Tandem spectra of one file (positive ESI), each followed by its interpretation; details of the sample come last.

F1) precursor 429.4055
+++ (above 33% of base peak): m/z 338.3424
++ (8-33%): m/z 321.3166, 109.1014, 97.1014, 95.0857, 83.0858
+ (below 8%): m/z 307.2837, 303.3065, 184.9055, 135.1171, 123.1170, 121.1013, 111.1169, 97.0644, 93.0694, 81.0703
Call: Tentative composition C25H53N2O3+. RT = 691 s.
Annotated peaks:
- m/z 81.0703 C6H9+
- m/z 83.0858 C6H11+
- m/z 95.0857 C7H11+
- m/z 97.1014 C7H13+
- m/z 109.1014 C8H13+
- m/z 111.1169 C8H15+
- m/z 121.1013 C9H13+
- m/z 123.1170 C9H15+
- m/z 135.1171 C10H15+
- m/z 338.3424 C22H44NO+ (C3H9NO2 lost)

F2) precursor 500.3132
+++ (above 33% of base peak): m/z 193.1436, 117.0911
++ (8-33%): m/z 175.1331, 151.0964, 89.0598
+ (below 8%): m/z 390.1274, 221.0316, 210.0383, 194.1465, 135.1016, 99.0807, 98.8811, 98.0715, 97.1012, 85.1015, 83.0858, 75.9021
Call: Low-mass fragments fit 151.0964 C6H15O4+, 135.1016 C6H15O3+, 117.0911 C6H13O2+, 89.0598 C4H9O2+, 83.0858 C6H11+. Candidate ion formulas, none certain: C28H42N3O5+ (85% of fragment height). RT = 722 s

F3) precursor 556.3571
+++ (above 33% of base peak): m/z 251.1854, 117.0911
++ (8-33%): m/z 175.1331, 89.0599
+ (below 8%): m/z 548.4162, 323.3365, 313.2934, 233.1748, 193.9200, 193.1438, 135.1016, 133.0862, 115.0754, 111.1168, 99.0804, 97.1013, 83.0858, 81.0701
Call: Low-mass fragments fit 135.1016 C6H15O3+, 133.0862 C6H13O3+, 117.0911 C6H13O2+, 89.0599 C4H9O2+, 83.0858 C6H11+. RT = 744 s

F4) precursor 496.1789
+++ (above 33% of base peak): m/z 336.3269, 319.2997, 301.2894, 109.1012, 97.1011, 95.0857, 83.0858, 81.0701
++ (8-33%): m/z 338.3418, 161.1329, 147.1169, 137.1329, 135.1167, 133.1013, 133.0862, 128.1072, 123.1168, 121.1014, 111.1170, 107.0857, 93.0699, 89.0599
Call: Low-mass fragments fit 161.1329 C12H17+, 147.1169 C11H15+, 137.1329 C10H17+, 135.1167 C10H15+, 133.1013 C10H13+, 133.0862 C6H13O3+, 128.1072 C7H14NO+, 123.1168 C9H15+, 121.1014 C9H13+, 111.1170 C8H15+, 109.1012 C8H13+, 107.0857 C8H11+, 97.1011 C7H13+, 95.0857 C7H11+, 93.0699 C7H9+, 89.0599 C4H9O2+, 83.0858 C6H11+, 81.0701 C6H9+. Commonly read as 133.0862 (polyethylene glycol unit), 89.0599 (polyethylene glycol unit), though other structures fit. RT = 733 s

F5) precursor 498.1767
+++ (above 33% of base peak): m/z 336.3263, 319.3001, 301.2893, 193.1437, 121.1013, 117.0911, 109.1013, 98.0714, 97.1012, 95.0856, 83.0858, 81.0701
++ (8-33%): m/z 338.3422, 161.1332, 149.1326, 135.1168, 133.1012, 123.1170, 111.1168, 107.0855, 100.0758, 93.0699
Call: Low-mass fragments fit 149.1326 C11H17+, 135.1168 C10H15+, 133.1012 C10H13+, 123.1170 C9H15+, 121.1013 C9H13+, 117.0911 C6H13O2+, 111.1168 C8H15+, 109.1013 C8H13+, 107.0855 C8H11+, 100.0758 C5H10NO+, 98.0714 C4H8N3+, 97.1012 C7H13+, 95.0856 C7H11+, 93.0699 C7H9+, 83.0858 C6H11+, 81.0701 C6H9+. RT = 733 s

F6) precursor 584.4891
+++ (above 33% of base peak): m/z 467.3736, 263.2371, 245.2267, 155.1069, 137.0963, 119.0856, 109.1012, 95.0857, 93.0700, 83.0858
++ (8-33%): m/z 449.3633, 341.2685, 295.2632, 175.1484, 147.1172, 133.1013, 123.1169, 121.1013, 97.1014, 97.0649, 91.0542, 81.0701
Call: Likely formula C34H62O6 ([M+NH4]+, ion C34H66NO6+). RT = 710 s.
Annotated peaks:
- m/z 81.0701 C6H9+
- m/z 83.0858 C6H11+
- m/z 91.0542 C7H7+
- m/z 93.0700 C7H9+
- m/z 95.0857 C7H11+
- m/z 97.0649 C6H9O+
- m/z 97.1014 C7H13+
- m/z 109.1012 C8H13+
- m/z 119.0856 C9H11+
- m/z 121.1013 C9H13+
- m/z 123.1169 C9H15+
- m/z 133.1013 C10H13+
- m/z 137.0963 C9H13O+
- m/z 147.1172 C11H15+
- m/z 155.1069 C9H15O2+
- m/z 175.1484 C13H19+
- m/z 245.2267 C18H29+
- m/z 263.2371 C18H31O+
- m/z 295.2632 C19H35O2+
- m/z 341.2685 C20H37O4+
- m/z 467.3736 C28H51O5+

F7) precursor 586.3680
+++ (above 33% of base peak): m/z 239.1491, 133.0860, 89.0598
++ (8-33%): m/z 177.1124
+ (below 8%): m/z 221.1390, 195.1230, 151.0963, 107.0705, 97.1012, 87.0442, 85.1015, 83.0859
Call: Low-mass fragments fit 151.0963 C6H15O4+, 133.0860 C6H13O3+, 89.0598 C4H9O2+. Commonly read as 133.0860 (polyethylene glycol unit), 89.0598 (polyethylene glycol unit), though other structures fit. RT = 715 s

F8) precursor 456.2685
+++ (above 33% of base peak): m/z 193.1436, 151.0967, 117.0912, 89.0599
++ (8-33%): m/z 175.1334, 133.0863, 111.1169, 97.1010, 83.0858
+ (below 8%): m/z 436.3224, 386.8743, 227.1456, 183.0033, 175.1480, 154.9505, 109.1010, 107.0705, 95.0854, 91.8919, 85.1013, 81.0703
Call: Low-mass fragments fit 151.0967 C6H15O4+, 133.0863 C6H13O3+, 117.0912 C6H13O2+, 111.1169 C8H15+, 107.0705 C4H11O3+, 97.1010 C7H13+, 89.0599 C4H9O2+, 85.1013 C6H13+, 83.0858 C6H11+. Commonly read as 89.0599 (polyethylene glycol unit), though other structures fit. RT = 686 s

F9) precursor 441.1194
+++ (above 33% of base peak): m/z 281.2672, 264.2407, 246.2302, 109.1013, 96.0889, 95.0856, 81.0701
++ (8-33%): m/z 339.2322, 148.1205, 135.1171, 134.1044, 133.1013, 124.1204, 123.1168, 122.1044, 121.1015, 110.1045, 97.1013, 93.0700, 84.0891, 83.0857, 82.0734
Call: Low-mass fragments fit 135.1171 C10H15+, 133.1013 C10H13+, 123.1168 C9H15+, 121.1015 C9H13+, 109.1013 C8H13+, 97.1013 C7H13+, 95.0856 C7H11+, 93.0700 C7H9+, 83.0857 C6H11+, 81.0701 C6H9+. RT = 679 s

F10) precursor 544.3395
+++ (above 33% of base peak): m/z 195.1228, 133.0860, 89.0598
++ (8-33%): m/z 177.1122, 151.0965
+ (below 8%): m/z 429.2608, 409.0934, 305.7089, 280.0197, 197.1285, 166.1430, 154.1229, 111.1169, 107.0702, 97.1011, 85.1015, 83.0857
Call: Candidate ion formulas, none certain: C28H51NO7P+ (85% of fragment height). The first would be C28H50NO7P as [M+H]+. If C28H51NO7P+: assigned ions: 151.0965 C6H15O4+, 107.0702 C4H11O3+, 85.1015 C6H13+. RT = 711 s

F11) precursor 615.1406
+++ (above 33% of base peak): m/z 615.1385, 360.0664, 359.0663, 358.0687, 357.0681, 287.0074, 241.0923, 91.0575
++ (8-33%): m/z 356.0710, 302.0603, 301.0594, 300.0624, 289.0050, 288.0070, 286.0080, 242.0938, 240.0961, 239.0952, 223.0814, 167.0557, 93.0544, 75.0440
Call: Low-mass fragments fit 93.0544 C3H9O3+, 75.0440 C3H7O2+. RT = 759 s

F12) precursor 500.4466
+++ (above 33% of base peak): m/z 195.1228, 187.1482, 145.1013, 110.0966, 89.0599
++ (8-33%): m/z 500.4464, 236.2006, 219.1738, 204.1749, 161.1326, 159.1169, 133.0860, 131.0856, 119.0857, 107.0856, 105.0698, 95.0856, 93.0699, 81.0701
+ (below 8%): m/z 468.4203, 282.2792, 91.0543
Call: Tentative composition C33H58NO2+. RT = 685 s.
Annotated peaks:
- m/z 81.0701 C6H9+
- m/z 91.0543 C7H7+
- m/z 93.0699 C7H9+
- m/z 95.0856 C7H11+
- m/z 105.0698 C8H9+
- m/z 107.0856 C8H11+
- m/z 110.0966 C7H12N+
- m/z 119.0857 C9H11+
- m/z 131.0856 C10H11+
- m/z 145.1013 C11H13+
- m/z 159.1169 C12H15+
- m/z 161.1326 C12H17+
- m/z 187.1482 C14H19+
- m/z 204.1749 C14H22N+
- m/z 219.1738 C15H23O+
- m/z 236.2006 C15H26NO+
- m/z 282.2792 C18H36NO+
- m/z 468.4203 C32H54NO+ (CH4O lost)
- m/z 500.4464 C33H58NO2+ precursor

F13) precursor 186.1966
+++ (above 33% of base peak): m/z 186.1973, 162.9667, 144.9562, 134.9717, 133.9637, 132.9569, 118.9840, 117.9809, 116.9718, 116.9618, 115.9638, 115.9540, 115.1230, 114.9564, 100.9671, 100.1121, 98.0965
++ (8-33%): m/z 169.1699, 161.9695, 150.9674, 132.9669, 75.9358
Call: Tentative composition C10H24N3+. This spectrum alone may not be enough to confirm it. Some main peaks are unassigned, so the spectrum may be mixed. RT = 787 s

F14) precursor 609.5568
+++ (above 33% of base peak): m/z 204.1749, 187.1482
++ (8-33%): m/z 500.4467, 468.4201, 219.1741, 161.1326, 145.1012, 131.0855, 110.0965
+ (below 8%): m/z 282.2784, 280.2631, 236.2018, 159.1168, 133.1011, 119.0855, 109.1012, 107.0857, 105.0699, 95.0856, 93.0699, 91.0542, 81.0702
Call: Candidate ion formulas, none certain: C37H73N2O4+ (85% of fragment height). If C37H73N2O4+: main product ions: 236.2018 C15H26NO+, 219.1741 C15H23O+, 204.1749 C14H22N+, 187.1482 C14H19+, 161.1326 C12H17+, 159.1168 C12H15+, 145.1012 C11H13+, 131.0855 C10H11+, 119.0855 C9H11+, 110.0965 C7H12N+, 107.0857 C8H11+, 105.0699 C8H9+, 95.0856 C7H11+, 93.0699 C7H9+, 81.0702 C6H9+. RT = 683 s

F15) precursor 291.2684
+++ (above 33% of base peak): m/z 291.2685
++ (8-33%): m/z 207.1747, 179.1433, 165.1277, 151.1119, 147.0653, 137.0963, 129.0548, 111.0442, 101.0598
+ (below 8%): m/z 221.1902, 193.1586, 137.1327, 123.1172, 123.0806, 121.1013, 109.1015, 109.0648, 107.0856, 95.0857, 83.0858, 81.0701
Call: Composition C20H35O+; not identified further. RT = 700 s.
Annotated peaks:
- m/z 81.0701 C6H9+
- m/z 83.0858 C6H11+
- m/z 95.0857 C7H11+
- m/z 107.0856 C8H11+
- m/z 109.0648 C7H9O+
- m/z 109.1015 C8H13+
- m/z 121.1013 C9H13+
- m/z 123.0806 C8H11O+
- m/z 123.1172 C9H15+
- m/z 137.0963 C9H13O+
- m/z 137.1327 C10H17+
- m/z 151.1119 C10H15O+
- m/z 165.1277 C11H17O+
- m/z 179.1433 C12H19O+
- m/z 193.1586 C13H21O+ (C7H14 lost)
- m/z 207.1747 C14H23O+ (C6H12 lost)
- m/z 221.1902 C15H25O+ (C5H10 lost)
- m/z 291.2685 C20H35O+ precursor

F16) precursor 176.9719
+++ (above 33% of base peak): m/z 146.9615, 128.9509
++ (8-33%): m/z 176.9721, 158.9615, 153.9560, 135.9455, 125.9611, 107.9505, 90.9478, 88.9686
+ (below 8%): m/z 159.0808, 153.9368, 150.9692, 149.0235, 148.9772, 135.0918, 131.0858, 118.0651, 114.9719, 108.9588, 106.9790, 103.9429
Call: Likely inorganic or metal-containing ion. RT = 809 s

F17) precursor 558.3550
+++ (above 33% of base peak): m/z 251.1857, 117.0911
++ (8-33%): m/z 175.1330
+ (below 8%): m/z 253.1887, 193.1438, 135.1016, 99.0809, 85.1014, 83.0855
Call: Low-mass fragments fit 117.0911 C6H13O2+. Candidate ion formulas, none certain: C29H53NO7P+ (96% of fragment height); C31H48N3O6+ (96% of fragment height). RT = 743 s

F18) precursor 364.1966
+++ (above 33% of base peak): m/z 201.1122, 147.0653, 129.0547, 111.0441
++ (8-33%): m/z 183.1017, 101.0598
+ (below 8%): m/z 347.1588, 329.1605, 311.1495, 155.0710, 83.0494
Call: Tentatively 6-[4-(5-carboxypentanoyloxy)butoxy]-6-oxohexanoic acid, O=C(O)CCCCC(=O)OCCCCOC(=O)CCCCC(=O)O or a related isomer (C16H26O8, [M+NH4]+). Class: Carboxylic acids and derivatives. RT = 813 s.
Candidates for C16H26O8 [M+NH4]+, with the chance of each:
- 6-[4-(5-carboxypentanoyloxy)butoxy]-6-oxohexanoic acid, O=C(O)CCCCC(=O)OCCCCOC(=O)CCCCC(=O)O, p=0.37
- 6-[3-(5-carboxypentanoyloxy)butoxy]-6-oxohexanoic acid, CC(CCOC(=O)CCCCC(=O)O)OC(=O)CCCCC(=O)O, p=0.15
- other, p=0.48
Annotated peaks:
- m/z 101.0598 C5H9O2+
- m/z 111.0441 C6H7O2+
- m/z 129.0547 C6H9O3+
- m/z 147.0653 C6H11O4+
- m/z 183.1017 C10H15O3+
- m/z 201.1122 C10H17O4+
- m/z 329.1605 C16H25O7+ (H2O + NH3 lost)

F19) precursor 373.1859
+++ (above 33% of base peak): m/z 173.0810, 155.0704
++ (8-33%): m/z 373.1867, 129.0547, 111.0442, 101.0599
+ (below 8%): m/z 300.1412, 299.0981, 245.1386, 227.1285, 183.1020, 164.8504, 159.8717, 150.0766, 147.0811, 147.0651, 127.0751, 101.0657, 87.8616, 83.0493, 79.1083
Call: Likely formula C18H28O8 ([M+H]+, ion C18H29O8+). RT = 857 s.
Candidates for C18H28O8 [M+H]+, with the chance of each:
- O=C1CCCCC(=O)OCCOC(=O)CCCCC(=O)OCCCCO1 (in silico), p=0.12
- O=C1CCCCC(=O)OCCCCOC(=O)CCC(=O)OCCCCO1 (in silico), p=0.03
- other, p=0.85
Annotated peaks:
- m/z 83.0493 C5H7O+
- m/z 101.0599 C5H9O2+
- m/z 111.0442 C6H7O2+
- m/z 129.0547 C6H9O3+
- m/z 155.0704 C8H11O3+
- m/z 173.0810 C8H13O4+
- m/z 227.1285 C12H19O4+
- m/z 245.1386 C12H21O5+
- m/z 373.1867 C18H29O8+ precursor

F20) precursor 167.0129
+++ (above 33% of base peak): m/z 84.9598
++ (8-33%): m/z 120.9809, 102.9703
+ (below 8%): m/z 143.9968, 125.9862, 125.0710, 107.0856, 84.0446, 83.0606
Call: Likely inorganic or metal-containing ion. RT = 815 s

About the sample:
Source given for the study: environmental samples
Mass spectrometer: Q Exactive
Study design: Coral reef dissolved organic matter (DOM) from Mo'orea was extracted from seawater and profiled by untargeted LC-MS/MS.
Material: seawater DOM (PPL extract)
Setting: coral reef, Mo'orea
Method: Q Exactive LC-MS/MS, PPL extract
Title: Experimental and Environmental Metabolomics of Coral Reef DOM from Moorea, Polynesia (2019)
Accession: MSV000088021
